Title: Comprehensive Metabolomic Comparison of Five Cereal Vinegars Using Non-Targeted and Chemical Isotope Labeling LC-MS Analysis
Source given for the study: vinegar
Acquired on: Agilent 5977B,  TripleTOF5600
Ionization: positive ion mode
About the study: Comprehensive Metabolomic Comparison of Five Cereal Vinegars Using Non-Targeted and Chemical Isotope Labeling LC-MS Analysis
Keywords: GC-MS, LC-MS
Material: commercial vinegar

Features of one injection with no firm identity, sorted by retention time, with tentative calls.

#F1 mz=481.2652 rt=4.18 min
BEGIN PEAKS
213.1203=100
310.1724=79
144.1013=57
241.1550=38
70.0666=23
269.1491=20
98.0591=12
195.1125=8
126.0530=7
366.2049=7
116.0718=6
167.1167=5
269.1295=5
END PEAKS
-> C23H37N4O7+; most likely C23H36N4O7 as [M+H]+. No structure assigned.
Annotated peaks: m/z 269.1491 C13H21N2O4+; m/z 241.1550 C12H21N2O3+; m/z 213.1203 C5H17N4O5+; m/z 195.1125 C10H15N2O2+; m/z 167.1167 C9H15N2O+; m/z 144.1013 C7H14NO2+; m/z 116.0718 C5H10NO2+; m/z 98.0591 C5H8NO+

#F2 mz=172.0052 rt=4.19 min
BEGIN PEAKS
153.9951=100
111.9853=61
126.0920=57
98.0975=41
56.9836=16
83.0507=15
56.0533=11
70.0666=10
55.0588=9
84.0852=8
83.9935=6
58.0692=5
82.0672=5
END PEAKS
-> [M+H]+ of C6H5NO3S; a weak lead is 2-acetyl-1,3-thiazole-4-carboxylic acid, CC(=O)c1nc(C(=O)O)cs1 or something close to it.
Possible structures for C6H5NO3S [M+H]+ (probability): 2-acetyl-1,3-thiazole-4-carboxylic acid, CC(=O)c1nc(C(=O)O)cs1, p=0.39; none of these, p=0.61
Annotated peaks: m/z 153.9951 C6H4NO2S+ (H2O lost); m/z 111.9853 C4H2NOS+ (C2H4O2 lost)

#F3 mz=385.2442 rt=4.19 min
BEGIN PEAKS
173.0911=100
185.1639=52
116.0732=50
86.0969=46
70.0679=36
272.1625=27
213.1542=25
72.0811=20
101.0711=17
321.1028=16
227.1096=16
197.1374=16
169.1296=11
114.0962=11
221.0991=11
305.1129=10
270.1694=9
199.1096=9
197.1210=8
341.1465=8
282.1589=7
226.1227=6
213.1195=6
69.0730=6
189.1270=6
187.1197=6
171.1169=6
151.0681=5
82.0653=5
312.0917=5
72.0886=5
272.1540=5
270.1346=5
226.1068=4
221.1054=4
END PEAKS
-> C18H33N4O5+; most likely C18H32N4O5 as [M+H]+. No structure assigned.
Possible structures for C18H32N4O5 [M+H]+ (probability): CC(C)CC(NC(=O)C(N)C(C)C)C(=O)NCC(=O)N1CCCC1C(=O)O, p=0.13; CC(C)CC(NC(=O)C(N)C(C)C)C(=O)N1CCCC1C(=O)NCC(=O)O, p=0.08; CCC(C)C(N)C(=O)NC(C(=O)NCC(=O)N1CCCC1C(=O)O)C(C)C (in silico), p=0.03; CCC(C)C(NC(=O)C(N)C(C)C)C(=O)NCC(=O)N1CCCC1C(=O)O (in silico), p=0.03; none of these, p=0.73
Annotated peaks: m/z 282.1589 C17H20N3O+ (CH13NO4 lost); m/z 270.1694 C14H24NO4+ (C4H9N3O lost); m/z 270.1346 C13H20NO5+ (C5H13N3 lost); m/z 226.1227 C15H16NO+ (C3H17N3O4 lost); m/z 226.1068 C11H16NO4+ (C7H17N3O lost); m/z 213.1195 C5H17N4O5+ (C13H16 lost); m/z 189.1270 C13H17O+ (C5H16N4O4 lost); m/z 187.1197 C7H15N4O2+ (C11H18O3 lost); m/z 185.1639 C10H21N2O+; m/z 173.0911 C7H13N2O3+; m/z 171.1169 C13H15+; m/z 101.0711 C4H9N2O+; m/z 86.0969 C5H12N+; m/z 82.0653 C5H8N+; m/z 72.0811 C4H10N+

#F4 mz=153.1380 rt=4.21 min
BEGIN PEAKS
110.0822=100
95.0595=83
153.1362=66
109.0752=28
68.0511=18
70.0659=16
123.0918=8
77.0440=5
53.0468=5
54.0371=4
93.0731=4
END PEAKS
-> Small ions: 123.0918 C7H11N2+, 70.0659 C4H8N+. Often a marker: 70.0659 (proline immonium); isomers are possible.

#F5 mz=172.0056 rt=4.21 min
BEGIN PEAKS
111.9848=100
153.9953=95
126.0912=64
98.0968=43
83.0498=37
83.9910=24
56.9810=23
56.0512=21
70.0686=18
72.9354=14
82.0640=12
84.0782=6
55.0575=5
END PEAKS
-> [M+H]+ of C6H5NO3S; a weak lead is 2-acetyl-1,3-thiazole-4-carboxylic acid, CC(=O)c1nc(C(=O)O)cs1 or something close to it. Much of the strong signal is not assigned to this ion.

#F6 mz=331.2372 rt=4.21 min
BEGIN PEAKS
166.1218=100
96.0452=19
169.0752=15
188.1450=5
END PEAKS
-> Ion formula probably C20H31N2O2+.
Annotated peaks: m/z 188.1450 C13H18N+ (C7H13NO2 lost); m/z 169.0752 C11H9N2+ (C9H22O2 lost); m/z 166.1218 C10H16NO+ (C10H15NO lost); m/z 96.0452 C5H6NO+

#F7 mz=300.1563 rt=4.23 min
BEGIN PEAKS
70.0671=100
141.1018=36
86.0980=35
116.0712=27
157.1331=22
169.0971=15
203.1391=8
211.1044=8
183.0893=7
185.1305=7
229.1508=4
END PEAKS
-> Ion formula probably C13H22N3O5+. Much of the strong signal is not assigned to this ion.

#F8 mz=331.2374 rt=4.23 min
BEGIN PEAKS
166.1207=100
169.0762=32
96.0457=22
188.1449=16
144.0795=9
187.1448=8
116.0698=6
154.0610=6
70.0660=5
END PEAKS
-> The ion at 166.1207 would be the monomer if this is a proton-bound dimer. Small ions: 116.0698 C5H10NO2+, 96.0457 C5H6NO+.

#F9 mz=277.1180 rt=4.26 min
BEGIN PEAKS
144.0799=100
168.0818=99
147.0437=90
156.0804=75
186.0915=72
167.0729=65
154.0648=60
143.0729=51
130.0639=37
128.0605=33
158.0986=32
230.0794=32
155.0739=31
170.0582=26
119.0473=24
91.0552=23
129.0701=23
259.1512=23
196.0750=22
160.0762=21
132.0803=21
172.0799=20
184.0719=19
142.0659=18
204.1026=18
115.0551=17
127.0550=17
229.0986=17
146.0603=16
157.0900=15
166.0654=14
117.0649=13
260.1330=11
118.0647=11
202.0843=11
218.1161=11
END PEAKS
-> C14H17N2O4+; most likely C14H16N2O4 as [M+H]+. No structure assigned.
Possible structures for C14H16N2O4 [M+H]+ (probability): O=C(O)C1Cc2c([nH]c3ccccc23)C(C(O)CO)N1, p=0.29; O=C(O)C1Cc2c([nH]c3ccccc23)C(CO)(CO)N1, p=0.14; none of these, p=0.57
Annotated peaks: m/z 229.0986 C13H13N2O2+ (CH4O2 lost); m/z 218.1161 C13H16NO2+ (CHNO2 lost); m/z 204.1026 C12H14NO2+ (C2H3NO2 lost); m/z 196.0750 C13H10NO+ (CH7NO3 lost); m/z 186.0915 C12H12NO+ (C2H5NO3 lost); m/z 168.0818 C12H10N+ (C2H7NO4 lost); m/z 166.0654 C12H8N+ (C2H9NO4 lost); m/z 160.0762 C10H10NO+ (C4H7NO3 lost); m/z 156.0804 C11H10N+ (C3H7NO4 lost); m/z 154.0648 C11H8N+ (C3H9NO4 lost); m/z 147.0437 C9H7O2+ (C5H10N2O2 lost); m/z 146.0603 C9H8NO+ (C5H9NO3 lost); m/z 144.0799 C10H10N+ (C4H7NO4 lost); m/z 142.0659 C10H8N+ (C4H9NO4 lost); m/z 132.0803 C9H10N+ (C5H7NO4 lost); m/z 129.0701 C10H9+ (C4H8N2O4 lost); m/z 127.0550 C10H7+ (C4H10N2O4 lost); m/z 118.0647 C8H8N+ (C6H9NO4 lost); m/z 117.0649 C4H9N2O2+ (C10H8O2 lost); m/z 115.0551 C9H7+ (C5H10N2O4 lost); m/z 91.0552 C7H7+ (C7H10N2O4 lost)

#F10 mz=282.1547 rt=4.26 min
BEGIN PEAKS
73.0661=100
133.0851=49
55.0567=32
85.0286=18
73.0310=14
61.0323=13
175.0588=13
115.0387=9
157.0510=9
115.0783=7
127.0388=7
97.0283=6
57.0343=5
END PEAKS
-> Small ions: 85.0286 C4H5O2+, 73.0661 C4H9O+.

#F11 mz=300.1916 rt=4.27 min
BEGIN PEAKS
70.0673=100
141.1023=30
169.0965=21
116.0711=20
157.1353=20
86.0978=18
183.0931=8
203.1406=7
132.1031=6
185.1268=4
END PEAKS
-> The ion is C14H26N3O4+. A better scan would help confirm this. Much of the strong signal is not assigned to this ion.

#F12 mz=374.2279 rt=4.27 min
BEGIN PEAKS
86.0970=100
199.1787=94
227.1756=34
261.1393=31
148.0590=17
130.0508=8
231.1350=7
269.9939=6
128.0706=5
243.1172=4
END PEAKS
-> The ion is C17H32N3O6+. A better scan would help confirm this.

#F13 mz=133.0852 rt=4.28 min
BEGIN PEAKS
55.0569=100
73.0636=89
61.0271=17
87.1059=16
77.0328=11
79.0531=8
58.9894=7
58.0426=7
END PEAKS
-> C6H13O3+; most likely C6H12O3 as [M+H]+. No structure assigned. Much of the strong signal is not assigned to this ion.

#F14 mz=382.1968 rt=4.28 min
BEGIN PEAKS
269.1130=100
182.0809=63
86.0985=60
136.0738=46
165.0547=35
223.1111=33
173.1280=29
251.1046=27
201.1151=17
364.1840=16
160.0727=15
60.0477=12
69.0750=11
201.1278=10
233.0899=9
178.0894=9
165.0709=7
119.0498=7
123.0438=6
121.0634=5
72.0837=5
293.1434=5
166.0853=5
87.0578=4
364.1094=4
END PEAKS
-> [M+H]+ of C18H27N3O6; a weak lead is Ile-Ser-Tyr, CCC(C)C(N)C(=O)NC(CO)C(=O)NC(Cc1ccc(O)cc1)C(=O)O or something close to it. Likely class: Polypeptides.
Possible structures for C18H27N3O6 [M+H]+ (probability): Ile-Ser-Tyr, CCC(C)C(N)C(=O)NC(CO)C(=O)NC(Cc1ccc(O)cc1)C(=O)O, p=0.32; none of these, p=0.68
Annotated peaks: m/z 364.1840 C18H26N3O5+ (H2O lost); m/z 269.1130 C12H17N2O5+ (C6H11NO lost); m/z 251.1046 C12H15N2O4+ (C6H13NO2 lost); m/z 223.1111 C16H15O+ (C2H13N3O5 lost); m/z 201.1278 C14H17O+ (C4H11N3O5 lost); m/z 182.0809 C9H12NO3+; m/z 173.1280 C8H17N2O2+; m/z 166.0853 C9H12NO2+; m/z 165.0709 C13H9+; m/z 165.0547 C9H9O3+; m/z 160.0727 C5H10N3O3+; m/z 123.0438 C7H7O2+; m/z 119.0498 C8H7O+

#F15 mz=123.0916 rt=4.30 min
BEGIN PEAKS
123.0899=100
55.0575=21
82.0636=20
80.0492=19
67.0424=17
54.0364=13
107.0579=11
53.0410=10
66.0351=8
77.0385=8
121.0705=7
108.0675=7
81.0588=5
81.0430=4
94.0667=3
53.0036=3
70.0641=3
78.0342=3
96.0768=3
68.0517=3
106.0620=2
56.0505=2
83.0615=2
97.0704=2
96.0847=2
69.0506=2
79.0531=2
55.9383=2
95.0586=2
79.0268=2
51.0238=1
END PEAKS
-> Precursor loses C2H7N to 78.0342. Small ions: 83.0615 C4H7N2+, 80.0492 C5H6N+, 78.0342 C5H4N+, 77.0385 C6H5+, 70.0641 C4H8N+, 66.0351 C4H4N+, 56.0505 C3H6N+.
